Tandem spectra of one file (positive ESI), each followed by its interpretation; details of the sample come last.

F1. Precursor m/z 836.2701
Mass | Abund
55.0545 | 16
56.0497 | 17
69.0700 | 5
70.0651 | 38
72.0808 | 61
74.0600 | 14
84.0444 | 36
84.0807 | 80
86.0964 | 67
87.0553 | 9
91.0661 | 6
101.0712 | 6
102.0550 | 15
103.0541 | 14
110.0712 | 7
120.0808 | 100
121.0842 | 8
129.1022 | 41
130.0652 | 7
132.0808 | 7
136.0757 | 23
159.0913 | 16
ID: By mass alone: 159.0913 C10H11N2+, 136.0757 C8H10NO+, 132.0808 C9H10N+, 130.0652 C9H8N+, 129.1022 C6H13N2O+, 120.0808 C8H10N+, 110.0712 C5H8N3+, 103.0541 C8H7+, 102.0550 C4H8NO2+, 101.0712 C4H9N2O+, 87.0553 C3H7N2O+, 86.0964 C5H12N+, 84.0807 C5H10N+, 84.0444 C4H6NO+, 74.0600 C3H8NO+, 72.0808 C4H10N+, 70.0651 C4H8N+, 69.0700 C5H9+, 56.0497 C3H6N+, 55.0545 C4H7+. Commonly read as 159.0913 (tryptophan immonium), 136.0757 (tyrosine immonium), 120.0808 (phenylalanine immonium), though other structures fit. No formula scored well. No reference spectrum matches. RT = 4.6 min

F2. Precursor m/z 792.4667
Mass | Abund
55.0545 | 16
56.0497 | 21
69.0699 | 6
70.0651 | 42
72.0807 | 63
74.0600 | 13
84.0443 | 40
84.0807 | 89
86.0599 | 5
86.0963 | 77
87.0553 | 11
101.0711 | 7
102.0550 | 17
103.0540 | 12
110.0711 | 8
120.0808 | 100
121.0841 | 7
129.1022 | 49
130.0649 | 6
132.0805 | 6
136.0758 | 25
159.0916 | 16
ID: By mass alone: 159.0916 C10H11N2+, 136.0758 C8H10NO+, 132.0805 C9H10N+, 130.0649 C9H8N+, 129.1022 C6H13N2O+, 120.0808 C8H10N+, 110.0711 C5H8N3+, 103.0540 C8H7+, 102.0550 C4H8NO2+, 101.0711 C4H9N2O+, 87.0553 C3H7N2O+, 86.0963 C5H12N+, 86.0599 C4H8NO+, 84.0807 C5H10N+, 84.0443 C4H6NO+, 74.0600 C3H8NO+, 72.0807 C4H10N+, 70.0651 C4H8N+, 69.0699 C5H9+, 56.0497 C3H6N+, 55.0545 C4H7+. Commonly read as 159.0916 (tryptophan immonium), 136.0758 (tyrosine immonium), 120.0808 (phenylalanine immonium), though other structures fit. No formula scored well. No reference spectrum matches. RT = 4.7 min

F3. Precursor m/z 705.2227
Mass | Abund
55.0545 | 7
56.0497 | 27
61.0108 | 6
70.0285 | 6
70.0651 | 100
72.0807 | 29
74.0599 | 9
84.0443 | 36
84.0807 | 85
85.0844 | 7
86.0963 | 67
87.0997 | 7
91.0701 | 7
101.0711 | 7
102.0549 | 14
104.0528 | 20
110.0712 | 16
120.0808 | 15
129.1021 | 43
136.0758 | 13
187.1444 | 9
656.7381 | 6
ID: By mass alone: 136.0758 C8H10NO+, 129.1021 C6H13N2O+, 120.0808 C8H10N+, 110.0712 C5H8N3+, 102.0549 C4H8NO2+, 101.0711 C4H9N2O+, 86.0963 C5H12N+, 84.0807 C5H10N+, 84.0443 C4H6NO+, 74.0599 C3H8NO+, 72.0807 C4H10N+, 70.0651 C4H8N+, 70.0285 C3H4NO+, 56.0497 C3H6N+, 55.0545 C4H7+. Commonly read as 110.0712 (histidine immonium), 86.0963 (leucine or isoleucine immonium), 84.0807 (lysine or pipecolate immonium), though other structures fit. No formula scored well. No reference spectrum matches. RT = 4.7 min

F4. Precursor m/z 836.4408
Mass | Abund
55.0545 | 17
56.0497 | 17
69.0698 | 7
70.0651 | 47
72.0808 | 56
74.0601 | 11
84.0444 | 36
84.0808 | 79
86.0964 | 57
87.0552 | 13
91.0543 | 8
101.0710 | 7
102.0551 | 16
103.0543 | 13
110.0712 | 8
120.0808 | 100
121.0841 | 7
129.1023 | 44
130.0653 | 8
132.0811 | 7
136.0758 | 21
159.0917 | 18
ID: By mass alone: 159.0917 C10H11N2+, 136.0758 C8H10NO+, 132.0811 C9H10N+, 130.0653 C9H8N+, 129.1023 C6H13N2O+, 120.0808 C8H10N+, 110.0712 C5H8N3+, 103.0543 C8H7+, 102.0551 C4H8NO2+, 101.0710 C4H9N2O+, 91.0543 C7H7+, 87.0552 C3H7N2O+, 86.0964 C5H12N+, 84.0808 C5H10N+, 84.0444 C4H6NO+, 74.0601 C3H8NO+, 72.0808 C4H10N+, 70.0651 C4H8N+, 69.0698 C5H9+, 56.0497 C3H6N+, 55.0545 C4H7+. Commonly read as 159.0917 (tryptophan immonium), 136.0758 (tyrosine immonium), 120.0808 (phenylalanine immonium), though other structures fit. No formula scored well. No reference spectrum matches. RT = 4.7 min

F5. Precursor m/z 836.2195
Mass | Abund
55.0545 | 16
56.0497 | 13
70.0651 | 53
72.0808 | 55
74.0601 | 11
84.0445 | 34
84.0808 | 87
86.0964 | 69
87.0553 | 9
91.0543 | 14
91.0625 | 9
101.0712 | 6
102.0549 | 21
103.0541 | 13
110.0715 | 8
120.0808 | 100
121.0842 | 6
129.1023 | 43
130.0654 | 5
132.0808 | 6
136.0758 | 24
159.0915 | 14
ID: By mass alone: 159.0915 C10H11N2+, 136.0758 C8H10NO+, 132.0808 C9H10N+, 130.0654 C9H8N+, 129.1023 C6H13N2O+, 120.0808 C8H10N+, 110.0715 C5H8N3+, 103.0541 C8H7+, 102.0549 C4H8NO2+, 101.0712 C4H9N2O+, 91.0543 C7H7+, 87.0553 C3H7N2O+, 86.0964 C5H12N+, 84.0808 C5H10N+, 84.0445 C4H6NO+, 74.0601 C3H8NO+, 72.0808 C4H10N+, 70.0651 C4H8N+, 56.0497 C3H6N+, 55.0545 C4H7+. Commonly read as 136.0758 (tyrosine immonium), 120.0808 (phenylalanine immonium), 86.0964 (leucine or isoleucine immonium), though other structures fit. No formula scored well. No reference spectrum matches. RT = 4.7 min

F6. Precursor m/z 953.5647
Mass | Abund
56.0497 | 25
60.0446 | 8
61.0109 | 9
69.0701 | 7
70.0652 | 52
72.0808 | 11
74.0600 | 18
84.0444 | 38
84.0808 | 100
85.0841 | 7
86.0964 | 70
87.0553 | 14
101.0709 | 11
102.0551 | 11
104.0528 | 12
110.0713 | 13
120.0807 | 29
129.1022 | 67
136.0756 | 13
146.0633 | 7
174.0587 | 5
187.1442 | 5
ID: By mass alone: 136.0756 C8H10NO+, 129.1022 C6H13N2O+, 120.0807 C8H10N+, 110.0713 C5H8N3+, 102.0551 C4H8NO2+, 101.0709 C4H9N2O+, 87.0553 C3H7N2O+, 86.0964 C5H12N+, 84.0808 C5H10N+, 84.0444 C4H6NO+, 74.0600 C3H8NO+, 72.0808 C4H10N+, 70.0652 C4H8N+, 69.0701 C5H9+, 60.0446 C2H6NO+, 56.0497 C3H6N+. Commonly read as 120.0807 (phenylalanine immonium), 86.0964 (leucine or isoleucine immonium), 84.0808 (lysine or pipecolate immonium), though other structures fit. No formula scored well. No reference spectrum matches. RT = 4.7 min

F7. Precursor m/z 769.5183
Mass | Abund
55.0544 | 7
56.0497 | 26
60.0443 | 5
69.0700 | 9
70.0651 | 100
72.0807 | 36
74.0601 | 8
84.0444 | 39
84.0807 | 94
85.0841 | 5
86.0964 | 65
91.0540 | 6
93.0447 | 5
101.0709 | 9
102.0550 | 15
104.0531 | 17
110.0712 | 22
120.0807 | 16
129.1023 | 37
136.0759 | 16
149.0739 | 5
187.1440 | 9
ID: By mass alone: 136.0759 C8H10NO+, 129.1023 C6H13N2O+, 120.0807 C8H10N+, 110.0712 C5H8N3+, 102.0550 C4H8NO2+, 101.0709 C4H9N2O+, 93.0447 C5H5N2+, 91.0540 C7H7+, 86.0964 C5H12N+, 84.0807 C5H10N+, 84.0444 C4H6NO+, 74.0601 C3H8NO+, 72.0807 C4H10N+, 70.0651 C4H8N+, 69.0700 C5H9+, 56.0497 C3H6N+, 55.0544 C4H7+. Commonly read as 136.0759 (tyrosine immonium), 120.0807 (phenylalanine immonium), 110.0712 (histidine immonium), though other structures fit. No formula scored well. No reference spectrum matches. RT = 4.8 min

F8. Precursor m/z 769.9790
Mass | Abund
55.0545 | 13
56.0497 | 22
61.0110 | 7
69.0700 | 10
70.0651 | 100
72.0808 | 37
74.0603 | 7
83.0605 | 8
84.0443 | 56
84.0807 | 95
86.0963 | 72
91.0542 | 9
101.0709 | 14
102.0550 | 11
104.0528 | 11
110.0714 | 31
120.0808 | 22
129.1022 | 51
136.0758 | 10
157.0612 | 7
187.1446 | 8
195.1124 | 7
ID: By mass alone: 157.0612 C6H9N2O3+, 136.0758 C8H10NO+, 129.1022 C6H13N2O+, 120.0808 C8H10N+, 110.0714 C5H8N3+, 102.0550 C4H8NO2+, 101.0709 C4H9N2O+, 91.0542 C7H7+, 86.0963 C5H12N+, 84.0807 C5H10N+, 84.0443 C4H6NO+, 83.0605 C4H7N2+, 74.0603 C3H8NO+, 72.0808 C4H10N+, 70.0651 C4H8N+, 69.0700 C5H9+, 56.0497 C3H6N+, 55.0545 C4H7+. Commonly read as 120.0808 (phenylalanine immonium), 110.0714 (histidine immonium), 86.0963 (leucine or isoleucine immonium), though other structures fit. No formula scored well. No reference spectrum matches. RT = 4.8 min

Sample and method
Organism or sample type: Mus musculus
Mass spectrometer: Q Exactive
Study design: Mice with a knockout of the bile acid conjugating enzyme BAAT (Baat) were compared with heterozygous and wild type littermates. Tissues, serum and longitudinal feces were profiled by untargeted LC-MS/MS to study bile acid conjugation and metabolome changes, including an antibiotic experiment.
Extract: 70% methanol
Material: ileum
Title: BAAT knockout mouse metabolome
Keywords: Mouse, bile acid, BAAT
